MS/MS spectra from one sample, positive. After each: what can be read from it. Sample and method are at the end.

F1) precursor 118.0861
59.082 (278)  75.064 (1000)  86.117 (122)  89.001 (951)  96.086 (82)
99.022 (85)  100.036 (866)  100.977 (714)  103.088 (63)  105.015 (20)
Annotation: Ion formula probably C5H12NO2+. Some main peaks are unassigned, so the spectrum may be mixed. Eluted at 6.3 min.

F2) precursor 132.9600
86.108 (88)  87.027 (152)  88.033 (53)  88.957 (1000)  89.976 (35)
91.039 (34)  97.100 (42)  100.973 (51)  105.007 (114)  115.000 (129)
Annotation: Reads as inorganic or metal-containing ion. This scan alone may not settle the call. Eluted at 6.3 min.

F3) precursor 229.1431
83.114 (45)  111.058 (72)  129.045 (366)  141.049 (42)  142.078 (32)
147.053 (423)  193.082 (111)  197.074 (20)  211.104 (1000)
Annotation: The ion is C12H21O4+. This scan alone may not settle the call. Some main peaks are unassigned, so the spectrum may be mixed. Eluted at 6.3 min.

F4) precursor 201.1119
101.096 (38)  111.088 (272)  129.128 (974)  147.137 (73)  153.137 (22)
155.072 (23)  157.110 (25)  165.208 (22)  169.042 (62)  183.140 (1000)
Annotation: Ion formula probably C10H17O4+. This scan alone may not settle the call. Some main peaks are unassigned, so the spectrum may be mixed. Eluted at 6.3 min.

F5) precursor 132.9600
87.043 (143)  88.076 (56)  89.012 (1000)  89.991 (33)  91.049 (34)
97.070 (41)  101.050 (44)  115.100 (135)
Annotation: Reads as inorganic or metal-containing ion. This scan alone may not settle the call. Eluted at 6.3 min.

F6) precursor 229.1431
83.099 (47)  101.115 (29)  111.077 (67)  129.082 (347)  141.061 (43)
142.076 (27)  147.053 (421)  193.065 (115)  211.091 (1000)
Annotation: The ion is C12H21O4+. This scan alone may not settle the call. Some main peaks are unassigned, so the spectrum may be mixed. Eluted at 6.3 min.

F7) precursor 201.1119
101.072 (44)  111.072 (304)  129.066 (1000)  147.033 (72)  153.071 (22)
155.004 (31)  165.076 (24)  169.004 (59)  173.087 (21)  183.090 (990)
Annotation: Ion formula probably C10H17O4+. This scan alone may not settle the call. Some main peaks are unassigned, so the spectrum may be mixed. Eluted at 6.3 min.

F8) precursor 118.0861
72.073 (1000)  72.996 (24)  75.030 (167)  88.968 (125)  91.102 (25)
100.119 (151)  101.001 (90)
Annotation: Ion formula probably C5H12NO2+. Some main peaks are unassigned, so the spectrum may be mixed. Eluted at 6.3 min.

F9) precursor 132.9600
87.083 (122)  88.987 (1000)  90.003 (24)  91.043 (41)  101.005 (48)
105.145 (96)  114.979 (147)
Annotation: Reads as inorganic or metal-containing ion. This scan alone may not settle the call. Eluted at 6.4 min.

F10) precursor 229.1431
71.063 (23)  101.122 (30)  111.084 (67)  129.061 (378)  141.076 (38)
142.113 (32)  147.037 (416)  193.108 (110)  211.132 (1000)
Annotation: Likely formula C12H20O4 ([M+H]+, ion C12H21O4+). This scan alone may not settle the call. Eluted at 6.4 min.
Assigned peaks: 211.132 C12H19O3+ (H2O lost)

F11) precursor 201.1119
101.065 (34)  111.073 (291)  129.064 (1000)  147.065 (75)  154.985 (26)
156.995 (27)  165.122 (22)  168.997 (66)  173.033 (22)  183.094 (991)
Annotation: Ion formula probably C10H17O4+. This scan alone may not settle the call. Some main peaks are unassigned, so the spectrum may be mixed. Eluted at 6.4 min.

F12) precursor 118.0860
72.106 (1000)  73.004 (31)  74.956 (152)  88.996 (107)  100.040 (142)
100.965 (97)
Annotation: Ion formula probably C5H12NO2+. Some main peaks are unassigned, so the spectrum may be mixed. Eluted at 6.4 min.

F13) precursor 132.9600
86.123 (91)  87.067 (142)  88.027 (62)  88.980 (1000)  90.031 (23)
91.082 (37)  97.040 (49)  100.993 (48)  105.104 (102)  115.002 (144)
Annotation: Reads as inorganic or metal-containing ion. Eluted at 6.4 min.

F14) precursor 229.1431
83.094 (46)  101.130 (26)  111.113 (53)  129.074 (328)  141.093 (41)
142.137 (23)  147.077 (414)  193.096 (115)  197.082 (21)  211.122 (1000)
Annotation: Ion formula probably C12H21O4+. This scan alone may not settle the call. Some main peaks are unassigned, so the spectrum may be mixed. Eluted at 6.4 min.

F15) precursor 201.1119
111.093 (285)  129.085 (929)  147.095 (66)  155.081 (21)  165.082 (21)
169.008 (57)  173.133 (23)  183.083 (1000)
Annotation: Ion formula probably C10H17O4+. This scan alone may not settle the call. Some main peaks are unassigned, so the spectrum may be mixed. Eluted at 6.4 min.

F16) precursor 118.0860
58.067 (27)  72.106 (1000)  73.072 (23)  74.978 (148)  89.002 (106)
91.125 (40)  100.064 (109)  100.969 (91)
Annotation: Ion formula probably C5H12NO2+. Some main peaks are unassigned, so the spectrum may be mixed. Eluted at 6.4 min.

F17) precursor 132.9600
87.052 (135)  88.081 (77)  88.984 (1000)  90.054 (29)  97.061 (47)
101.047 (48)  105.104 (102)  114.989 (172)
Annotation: Reads as inorganic or metal-containing ion. This scan alone may not settle the call. Eluted at 6.4 min.

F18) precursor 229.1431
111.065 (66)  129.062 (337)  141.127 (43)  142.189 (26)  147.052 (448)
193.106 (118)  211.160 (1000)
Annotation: The ion is C12H21O4+. This scan alone may not settle the call. Some main peaks are unassigned, so the spectrum may be mixed. Eluted at 6.4 min.

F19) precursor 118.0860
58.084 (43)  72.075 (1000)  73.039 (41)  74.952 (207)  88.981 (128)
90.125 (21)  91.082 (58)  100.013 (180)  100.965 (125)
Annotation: Ion formula probably C5H12NO2+. Some main peaks are unassigned, so the spectrum may be mixed. Eluted at 6.4 min.

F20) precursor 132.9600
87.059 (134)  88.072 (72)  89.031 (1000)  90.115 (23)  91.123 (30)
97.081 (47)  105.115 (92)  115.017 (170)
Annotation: Reads as inorganic or metal-containing ion. This scan alone may not settle the call. Eluted at 6.4 min.

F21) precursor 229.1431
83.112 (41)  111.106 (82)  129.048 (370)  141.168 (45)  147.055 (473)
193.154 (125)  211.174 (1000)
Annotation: The ion is C12H21O4+. This scan alone may not settle the call. Some main peaks are unassigned, so the spectrum may be mixed. Eluted at 6.4 min.

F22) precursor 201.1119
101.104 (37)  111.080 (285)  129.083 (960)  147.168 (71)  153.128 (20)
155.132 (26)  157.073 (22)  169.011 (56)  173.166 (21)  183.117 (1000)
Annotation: Ion formula probably C10H17O4+. This scan alone may not settle the call. Some main peaks are unassigned, so the spectrum may be mixed. Eluted at 6.4 min.

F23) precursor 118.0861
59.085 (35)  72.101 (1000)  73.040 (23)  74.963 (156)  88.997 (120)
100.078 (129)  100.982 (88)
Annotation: Ion formula probably C5H12NO2+. Some main peaks are unassigned, so the spectrum may be mixed. Eluted at 6.4 min.

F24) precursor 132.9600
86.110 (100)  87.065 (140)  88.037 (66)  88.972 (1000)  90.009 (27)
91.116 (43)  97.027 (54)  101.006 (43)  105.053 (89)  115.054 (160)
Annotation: Reads as inorganic or metal-containing ion. This scan alone may not settle the call. Eluted at 6.4 min.

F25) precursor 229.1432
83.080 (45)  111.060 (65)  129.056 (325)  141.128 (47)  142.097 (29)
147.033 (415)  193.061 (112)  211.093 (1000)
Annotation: Ion formula probably C12H21O4+. This scan alone may not settle the call. Some main peaks are unassigned, so the spectrum may be mixed. Eluted at 6.4 min.

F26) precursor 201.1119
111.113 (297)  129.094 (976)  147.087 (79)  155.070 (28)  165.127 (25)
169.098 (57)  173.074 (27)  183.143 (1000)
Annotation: Ion formula probably C10H17O4+. This scan alone may not settle the call. Some main peaks are unassigned, so the spectrum may be mixed. Eluted at 6.4 min.

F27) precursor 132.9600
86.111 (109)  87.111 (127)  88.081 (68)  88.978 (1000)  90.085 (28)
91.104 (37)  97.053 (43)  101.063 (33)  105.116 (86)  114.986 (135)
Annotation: Reads as inorganic or metal-containing ion. This scan alone may not settle the call. Eluted at 6.5 min.

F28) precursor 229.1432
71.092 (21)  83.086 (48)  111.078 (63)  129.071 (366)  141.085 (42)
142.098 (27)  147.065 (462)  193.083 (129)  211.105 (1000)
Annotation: The ion is C12H21O4+. This scan alone may not settle the call. Some main peaks are unassigned, so the spectrum may be mixed. Eluted at 6.5 min.

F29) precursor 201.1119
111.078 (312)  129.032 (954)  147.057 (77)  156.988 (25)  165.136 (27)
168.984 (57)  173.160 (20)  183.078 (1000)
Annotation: Ion formula probably C10H17O4+. This scan alone may not settle the call. Some main peaks are unassigned, so the spectrum may be mixed. Eluted at 6.5 min.

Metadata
Organism or sample type: Homo sapiens
Instrument: LTQ Orbitrap Velos (Thermo Scientific)
Study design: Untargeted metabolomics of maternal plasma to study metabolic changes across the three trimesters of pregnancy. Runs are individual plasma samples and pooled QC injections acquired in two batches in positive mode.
Sample metadata: material: maternal plasma
Study: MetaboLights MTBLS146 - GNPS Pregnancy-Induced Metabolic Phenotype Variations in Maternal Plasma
